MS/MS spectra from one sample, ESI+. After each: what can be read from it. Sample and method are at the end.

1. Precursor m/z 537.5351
281.297	138
282.280	999	C18H36NO+
283.283	202
284.290	37
299.306	279	C18H39N2O+
300.309	50
318.793	51
336.798	35
Interpretation: [M+H]+ of C34H68N2O2; a weak lead is N-[2-(hexadecanoylamino)ethyl]hexadecanamide, CCCCCCCCCCCCCCCC(=O)NCCNC(=O)CCCCCCCCCCCCCCC or something close to it. Class: Fatty Acyls. Estimated probability 0.65. RT = 11.5 min.
Ranked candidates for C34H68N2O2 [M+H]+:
- N-[2-(hexadecanoylamino)ethyl]hexadecanamide, CCCCCCCCCCCCCCCC(=O)NCCNC(=O)CCCCCCCCCCCCCCC (65%)
- something else (35%)

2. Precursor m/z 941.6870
229.195	164	C17H25+
247.206	323	C17H27O+
297.258	186	C22H33+
313.253	148	C22H33O+
425.341	120	C29H45O2+
435.326	701	C30H43O2+
436.329	249
453.337	999	C30H45O3+
454.341	339
471.347	178	C30H47O4+
Interpretation: Best ion formula, uncertain: C60H93O8+. Estimated probability 0.89. RT = 7.8 min

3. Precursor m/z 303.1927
93.070	453	C7H9+
105.070	592	C8H9+
107.086	999	C8H11+
109.101	342	C8H13+
119.084	428
121.101	494	C9H13+
133.101	298	C10H13+
135.117	326	C10H15+
147.117	899	C11H15+
163.148	874	C12H19+
Interpretation: Best ion formula, uncertain: C17H28NaO3+. Estimated probability 0.69. RT = 6.7 min

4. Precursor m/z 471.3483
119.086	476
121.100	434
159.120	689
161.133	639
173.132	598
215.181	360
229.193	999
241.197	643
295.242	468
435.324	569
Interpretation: By mass alone: 173.132 C13H17+, 119.086 C9H11+. Formula: undetermined. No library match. RT = 7.4 min

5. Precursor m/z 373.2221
109.101	725	C8H13+
119.086	157	C9H11+
133.101	201	C10H13+
135.116	999	C10H15+
137.096	277	C9H13O+
151.112	160	C10H15O+
151.148	298	C11H19+
175.148	522	C13H19+
193.159	772	C13H21O+
211.169	554	C13H23O2+
Interpretation: Likely formula C19H32O7 ([M+H]+, ion C19H33O7+). Estimated probability 0.98. RT = 3.7 min.
Ranked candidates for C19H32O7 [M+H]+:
- CC1=CC(=O)CC(C)(C)C1CCC(C)OC1OC(CO)C(O)C(O)C1O (12%)
- something else (88%)

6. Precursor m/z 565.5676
281.296	205	C18H37N2+
282.280	927	C18H36NO+
283.283	197
299.306	224	C18H39N2O+
309.328	170	C20H41N2+
310.311	999	C20H40NO+
311.315	197
327.338	247	C20H43N2O+
328.336	73
565.565	78	precursor
Interpretation: [M+H]+ of C36H72N2O2; probably N-[2-(hexadecanoylamino)ethyl]octadecanamide, CCCCCCCCCCCCCCCCCC(=O)NCCNC(=O)CCCCCCCCCCCCCCC or a near isomer. Class: Fatty Acyls. Estimated probability 0.73. RT = 9.8 min.
Ranked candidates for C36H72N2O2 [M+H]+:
- N-[2-(hexadecanoylamino)ethyl]octadecanamide, CCCCCCCCCCCCCCCCCC(=O)NCCNC(=O)CCCCCCCCCCCCCCC (73%)
- something else (27%)

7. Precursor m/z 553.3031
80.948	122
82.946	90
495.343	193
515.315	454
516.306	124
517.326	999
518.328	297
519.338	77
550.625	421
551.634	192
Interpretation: [M+H]+ of C29H45ClN2O6; a weak lead is Malyngamide A, CCCCCCCC(CC=CCCC(=O)N(C)CC(=CCl)CC(=CC(=O)N1CC(OC)=CC1=O)OC)OC or something close to it. Much of the strong signal is not assigned to this ion. RT = 7.5 min

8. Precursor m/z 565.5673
281.295	166	C18H37N2+
282.280	999	C18H36NO+
283.283	211
299.306	237	C18H39N2O+
309.327	170	C20H41N2+
310.311	992	C20H40NO+
311.315	220
327.337	212	C20H43N2O+
328.340	53
565.568	74	precursor
Interpretation: [M+H]+ of C36H72N2O2; probably N-[2-(hexadecanoylamino)ethyl]octadecanamide, CCCCCCCCCCCCCCCCCC(=O)NCCNC(=O)CCCCCCCCCCCCCCC or a near isomer. Class: Fatty Acyls. Estimated probability 0.73. RT = 10.0 min.
Ranked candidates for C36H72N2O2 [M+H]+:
- N-[2-(hexadecanoylamino)ethyl]octadecanamide, CCCCCCCCCCCCCCCCCC(=O)NCCNC(=O)CCCCCCCCCCCCCCC (73%)
- something else (27%)

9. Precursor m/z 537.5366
281.292	155
282.280	999	C18H36NO+
283.282	159
299.306	250	C18H39N2O+
Interpretation: [M+H]+ of C34H68N2O2; a weak lead is N-[2-(hexadecanoylamino)ethyl]hexadecanamide, CCCCCCCCCCCCCCCC(=O)NCCNC(=O)CCCCCCCCCCCCCCC or something close to it. Class: Fatty Acyls. Estimated probability 0.68. RT = 9.5 min.
Ranked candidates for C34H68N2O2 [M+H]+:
- N-[2-(hexadecanoylamino)ethyl]hexadecanamide, CCCCCCCCCCCCCCCC(=O)NCCNC(=O)CCCCCCCCCCCCCCC (68%)
- something else (32%)

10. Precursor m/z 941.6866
229.195	144	C17H25+
247.205	234	C17H27O+
297.258	238	C22H33+
313.253	110	C22H33O+
425.342	112	C29H45O2+
435.326	740	C30H43O2+
436.329	237
453.336	999	C30H45O3+
454.340	332
471.347	168	C30H47O4+
Interpretation: Best ion formula, uncertain: C60H93O8+. Estimated probability 0.89. RT = 7.9 min

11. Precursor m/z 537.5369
281.295	175	C18H37N2+
282.279	999	C18H36NO+
283.282	214
299.305	211	C18H39N2O+
300.308	47
537.534	31	precursor
Interpretation: [M+H]+ of C34H68N2O2; a weak lead is N-[2-(hexadecanoylamino)ethyl]hexadecanamide, CCCCCCCCCCCCCCCC(=O)NCCNC(=O)CCCCCCCCCCCCCCC or something close to it. Class: Fatty Acyls. Estimated probability 0.68. RT = 11.5 min.
Ranked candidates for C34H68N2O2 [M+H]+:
- N-[2-(hexadecanoylamino)ethyl]hexadecanamide, CCCCCCCCCCCCCCCC(=O)NCCNC(=O)CCCCCCCCCCCCCCC (68%)
- something else (32%)

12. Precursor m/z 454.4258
121.102	137
138.128	728	C9H16N+
166.122	983	C10H16NO+
167.125	137
184.133	572	C10H18NO2+
268.298	208
270.315	999	C18H40N+
271.319	270
408.422	373
436.414	317	C28H54NO2+ (loss of H2O)
Interpretation: [M+H]+ of C28H55NO3; a weak lead is 10-(octadecylamino)-10-oxodecanoic acid, CCCCCCCCCCCCCCCCCCNC(=O)CCCCCCCCC(=O)O or something close to it. Class: Fatty Acyls. Estimated probability 0.69. RT = 9.2 min.
Ranked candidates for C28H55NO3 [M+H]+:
- 10-(octadecylamino)-10-oxodecanoic acid, CCCCCCCCCCCCCCCCCCNC(=O)CCCCCCCCC(=O)O (69%)
- something else (31%)

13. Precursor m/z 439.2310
98.979	15
121.101	14	C9H13+
201.038	18	C8H9O6+
202.043	19
203.052	49	C6H12NaO6+
369.190	23
439.231	999	precursor
Interpretation: Best ion formula, uncertain: C21H36NaO8+. This scan alone may not settle the call. Estimated probability 0.71. RT = 4.0 min

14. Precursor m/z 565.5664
281.291	81
282.280	839	C18H36NO+
283.282	184
299.304	130
300.307	81
309.326	270	C20H41N2+
310.312	999	C20H40NO+
311.315	219
327.339	247
328.337	54
Interpretation: Best ion formula, uncertain: C36H73N2O2+. This spectrum alone may not be enough to confirm it. Estimated probability 0.83. RT = 9.8 min.
Ranked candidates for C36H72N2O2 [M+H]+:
- N-[2-(hexadecanoylamino)ethyl]octadecanamide, CCCCCCCCCCCCCCCCCC(=O)NCCNC(=O)CCCCCCCCCCCCCCC (11%)
- CCCCCCCCCCCCCCCC(=O)NCCN(CC)C(=O)CCCCCCCCCCCCCCC (in silico) (5%)
- something else (84%)

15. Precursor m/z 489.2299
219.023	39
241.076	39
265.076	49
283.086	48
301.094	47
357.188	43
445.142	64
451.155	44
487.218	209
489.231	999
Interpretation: Losses from the precursor: C5H8O4 to 357.188. Formula: undetermined. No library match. RT = 3.5 min

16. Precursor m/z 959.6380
491.314	999
492.317	306
493.328	114	C30H46NaO4+
Interpretation: Best ion formula, uncertain: C60H88NaO8+. Estimated probability 0.81. RT = 7.7 min

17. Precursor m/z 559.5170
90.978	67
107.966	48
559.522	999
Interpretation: Likely inorganic or metal-containing ion. This scan alone may not settle the call. Estimated probability 0.78. RT = 11.4 min

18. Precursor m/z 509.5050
226.216	133	C14H28NO+
253.266	125
254.249	999	C16H32NO+
255.252	224
271.273	183
281.297	116
282.279	944	C18H36NO+
283.283	157
299.305	210	C18H39N2O+
310.311	165	C20H40NO+
Interpretation: [M+H]+ of C32H64N2O2; a weak lead is N-[2-(tetradecanoylamino)ethyl]hexadecanamide, CCCCCCCCCCCCCCCC(=O)NCCNC(=O)CCCCCCCCCCCCC or something close to it. Class: Fatty Acyls. Estimated probability 0.50. RT = 10.7 min.
Ranked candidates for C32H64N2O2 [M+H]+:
- N-[2-(tetradecanoylamino)ethyl]hexadecanamide, CCCCCCCCCCCCCCCC(=O)NCCNC(=O)CCCCCCCCCCCCC (50%)
- something else (50%)

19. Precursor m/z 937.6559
229.195	157	C17H25+
247.206	316	C17H27O+
297.258	179	C22H33+
313.253	186	C22H33O+
435.326	731	C30H43O2+
436.329	192
451.322	262	C30H43O3+
453.336	999	C30H45O3+
454.340	228
471.346	169	C30H47O4+
Interpretation: Best ion formula, uncertain: C60H89O8+. This ion alone may not settle the call. Estimated probability 0.81. RT = 7.8 min

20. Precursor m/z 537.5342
281.293	178
282.280	999	C18H36NO+
283.282	259
299.304	194
336.807	71
363.791	87
381.804	88
408.786	102
426.795	111
453.790	82
Interpretation: [M+H]+ of C34H68N2O2; a weak lead is N-[2-(hexadecanoylamino)ethyl]hexadecanamide, CCCCCCCCCCCCCCCC(=O)NCCNC(=O)CCCCCCCCCCCCCCC or something close to it. Class: Fatty Acyls. Estimated probability 0.65. RT = 10.5 min.
Ranked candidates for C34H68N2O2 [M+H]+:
- N-[2-(hexadecanoylamino)ethyl]hexadecanamide, CCCCCCCCCCCCCCCC(=O)NCCNC(=O)CCCCCCCCCCCCCCC (65%)
- something else (35%)

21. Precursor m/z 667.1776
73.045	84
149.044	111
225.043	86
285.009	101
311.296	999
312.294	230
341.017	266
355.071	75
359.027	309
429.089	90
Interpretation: Likely siloxane background ion. Estimated probability 0.95. RT = 9.5 min

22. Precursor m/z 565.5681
281.292	198
282.279	999	C18H36NO+
283.286	222
299.307	251	C18H39N2O+
309.326	186	C20H41N2+
310.310	977	C20H40NO+
311.316	250
312.317	65
327.336	324	C20H43N2O+
565.568	81	precursor
Interpretation: [M+H]+ of C36H72N2O2; probably N-[2-(hexadecanoylamino)ethyl]octadecanamide, CCCCCCCCCCCCCCCCCC(=O)NCCNC(=O)CCCCCCCCCCCCCCC or a near isomer. Class: Fatty Acyls. Estimated probability 0.73. RT = 10.5 min.
Ranked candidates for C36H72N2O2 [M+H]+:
- N-[2-(hexadecanoylamino)ethyl]octadecanamide, CCCCCCCCCCCCCCCCCC(=O)NCCNC(=O)CCCCCCCCCCCCCCC (73%)
- something else (27%)

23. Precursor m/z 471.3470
119.086	347	C9H11+
121.100	353	C9H13+
159.117	407	C12H15+
161.133	374	C12H17+
173.132	410	C13H17+
187.148	400	C14H19+
227.180	367	C17H23+
229.195	999	C17H25+
295.244	389
435.329	421
Interpretation: Likely formula C30H46O4 ([M+H]+, ion C30H47O4+). Estimated probability 0.76. RT = 7.8 min

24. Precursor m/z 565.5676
281.295	178	C18H37N2+
282.280	986	C18H36NO+
283.283	170
299.305	263	C18H39N2O+
300.309	61
309.326	189	C20H41N2+
310.311	999	C20H40NO+
311.314	242
327.336	253	C20H43N2O+
565.566	70	precursor
Interpretation: [M+H]+ of C36H72N2O2; probably N-[2-(hexadecanoylamino)ethyl]octadecanamide, CCCCCCCCCCCCCCCCCC(=O)NCCNC(=O)CCCCCCCCCCCCCCC or a near isomer. Class: Fatty Acyls. Estimated probability 0.73. RT = 9.9 min.
Ranked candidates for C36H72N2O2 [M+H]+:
- N-[2-(hexadecanoylamino)ethyl]octadecanamide, CCCCCCCCCCCCCCCCCC(=O)NCCNC(=O)CCCCCCCCCCCCCCC (73%)
- something else (27%)

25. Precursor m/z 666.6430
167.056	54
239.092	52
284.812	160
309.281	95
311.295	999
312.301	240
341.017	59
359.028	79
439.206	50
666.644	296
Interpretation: Likely siloxane background ion. This scan alone may not settle the call. Estimated probability 0.92. RT = 9.6 min

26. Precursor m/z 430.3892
161.134	48
311.294	999	C20H39O2+
312.300	361
313.300	51
430.393	104	precursor
Interpretation: [M]+ of C25H52NO4; a weak lead is bis(2-hydroxyethyl)-methyl-(2-octadecanoyloxyethyl)azanium, CCCCCCCCCCCCCCCCCC(=O)OCC[N+](C)(CCO)CCO or something close to it. Estimated probability 0.62. RT = 7.5 min.
Ranked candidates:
- bis(2-hydroxyethyl)-methyl-(2-octadecanoyloxyethyl)azanium, CCCCCCCCCCCCCCCCCC(=O)OCC[N+](C)(CCO)CCO as [M]+ (62%)
- 2-(2-prop-2-enoxyethoxy)ethyl octadecanoate, C=CCOCCOCCOC(=O)CCCCCCCCCCCCCCCCC as [M+NH4]+ (4%)
- 2-[2-[2-(methylamino)ethoxy]ethoxy]ethyl octadecanoate, CCCCCCCCCCCCCCCCCC(=O)OCCOCCOCCNC as [M+H]+ (3%)
- something else (31%)

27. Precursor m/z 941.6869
229.195	125	C17H25+
247.206	231	C17H27O+
297.258	228	C22H33+
313.253	99	C22H33O+
425.342	111	C29H45O2+
435.326	703	C30H43O2+
436.330	231
453.337	999	C30H45O3+
454.340	323
471.347	178	C30H47O4+
Interpretation: Best ion formula, uncertain: C60H93O8+. Estimated probability 0.89. RT = 7.9 min

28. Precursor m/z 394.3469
134.097	182	C9H12N+
322.255	35
323.261	47	C23H33N+•
379.316	32
394.347	999	precursor
Interpretation: Tentatively DODPA, CC(C)(C)CC(C)(C)c1ccc(Nc2ccc(C(C)(C)CC(C)(C)C)cc2)cc1 (C28H43N, [M+H]+). Class: Benzene and substituted derivatives. Estimated probability 0.53. RT = 9.9 min.
Ranked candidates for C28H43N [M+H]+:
- DODPA, CC(C)(C)CC(C)(C)c1ccc(Nc2ccc(C(C)(C)CC(C)(C)C)cc2)cc1 (53%)
- CCCCCC(C)(C)c1ccc(Nc2ccc(C(C)(C)CCCCC)cc2)cc1 (11%)
- CCCC(C)C(C)(C)c1ccc(Nc2ccc(C(C)(C)C(C)CCC)cc2)cc1 (3%)
- something else (33%)

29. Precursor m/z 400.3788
173.133	43	C13H17+
311.295	999	C20H39O2+ (loss of C4H11NO)
312.297	209
400.375	105	precursor
Interpretation: [M]+ of C24H50NO3; a weak lead is 2-hydroxyethyl-dimethyl-(2-octadecanoyloxyethyl)azanium, CCCCCCCCCCCCCCCCCC(=O)OCC[N+](C)(C)CCO or something close to it. Estimated probability 0.59. RT = 7.6 min.
Ranked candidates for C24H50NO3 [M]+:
- 2-hydroxyethyl-dimethyl-(2-octadecanoyloxyethyl)azanium, CCCCCCCCCCCCCCCCCC(=O)OCC[N+](C)(C)CCO (59%)
- something else (41%)

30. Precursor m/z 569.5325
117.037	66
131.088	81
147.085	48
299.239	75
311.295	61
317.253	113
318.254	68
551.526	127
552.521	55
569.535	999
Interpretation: Likely inorganic or metal-containing ion. This scan alone may not settle the call. Estimated probability 0.78. RT = 8.4 min

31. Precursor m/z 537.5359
281.294	156	C18H37N2+
282.278	999	C18H36NO+
283.282	162
299.307	151
300.313	80
318.794	65
336.806	62
397.798	51
426.796	53
453.785	84
Interpretation: [M+H]+ of C34H68N2O2; a weak lead is N-[2-(hexadecanoylamino)ethyl]hexadecanamide, CCCCCCCCCCCCCCCC(=O)NCCNC(=O)CCCCCCCCCCCCCCC or something close to it. Class: Fatty Acyls. Estimated probability 0.64. RT = 10.0 min.
Ranked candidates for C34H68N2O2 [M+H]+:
- N-[2-(hexadecanoylamino)ethyl]hexadecanamide, CCCCCCCCCCCCCCCC(=O)NCCNC(=O)CCCCCCCCCCCCCCC (64%)
- something else (36%)

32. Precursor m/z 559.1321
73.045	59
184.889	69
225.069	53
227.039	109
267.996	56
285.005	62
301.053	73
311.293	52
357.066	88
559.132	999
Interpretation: Likely siloxane background ion. This scan alone may not settle the call. Estimated probability 0.93. RT = 8.5 min

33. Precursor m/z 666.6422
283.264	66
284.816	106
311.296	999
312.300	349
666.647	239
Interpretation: Likely siloxane background ion. This scan alone may not settle the call. Estimated probability 0.93. RT = 9.5 min

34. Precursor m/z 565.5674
281.295	177	C18H37N2+
282.280	955	C18H36NO+
283.283	226
299.305	249	C18H39N2O+
309.327	188	C20H41N2+
310.311	999	C20H40NO+
311.314	222
327.337	215	C20H43N2O+
328.341	53
565.565	67	precursor
Interpretation: [M+H]+ of C36H72N2O2; probably N-[2-(hexadecanoylamino)ethyl]octadecanamide, CCCCCCCCCCCCCCCCCC(=O)NCCNC(=O)CCCCCCCCCCCCCCC or a near isomer. Class: Fatty Acyls. Estimated probability 0.73. RT = 9.9 min.
Ranked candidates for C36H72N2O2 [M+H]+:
- N-[2-(hexadecanoylamino)ethyl]octadecanamide, CCCCCCCCCCCCCCCCCC(=O)NCCNC(=O)CCCCCCCCCCCCCCC (73%)
- something else (27%)

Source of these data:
Species: Acinonyx jubatus
Instrument: maXis
Study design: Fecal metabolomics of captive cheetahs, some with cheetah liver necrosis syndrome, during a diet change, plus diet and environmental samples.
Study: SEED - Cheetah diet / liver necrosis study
